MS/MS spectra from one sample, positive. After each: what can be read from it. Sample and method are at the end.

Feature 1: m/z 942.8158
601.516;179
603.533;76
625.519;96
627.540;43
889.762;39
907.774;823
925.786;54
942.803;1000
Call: C59H108NO7+; most likely C59H104O7 as [M+NH4]+. No structure assigned. Estimated probability 0.73. Retention 561 s.
Peak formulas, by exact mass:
- 942.803 C59H108NO7+ precursor
- 925.786 C59H105O7+ (loss of NH3)
- 907.774 C59H103O6+ (loss of H2O + NH3)
- 889.762 C59H101O5+ (loss of 2 H2O + NH3)
- 625.519 C41H69O4+
- 603.533 C39H71O4+
- 601.516 C39H69O4+

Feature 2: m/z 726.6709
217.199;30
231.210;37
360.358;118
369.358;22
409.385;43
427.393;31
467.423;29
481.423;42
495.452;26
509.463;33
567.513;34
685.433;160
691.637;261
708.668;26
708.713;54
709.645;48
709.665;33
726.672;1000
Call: Precursor loses NH3 to 709.645. Retention 567 s.

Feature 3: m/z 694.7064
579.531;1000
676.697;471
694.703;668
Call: Tentative composition C45H92NO3+. Retention 574 s.

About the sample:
Run type: pooled QC
Method: positive mode QTOF lipidomics
Study: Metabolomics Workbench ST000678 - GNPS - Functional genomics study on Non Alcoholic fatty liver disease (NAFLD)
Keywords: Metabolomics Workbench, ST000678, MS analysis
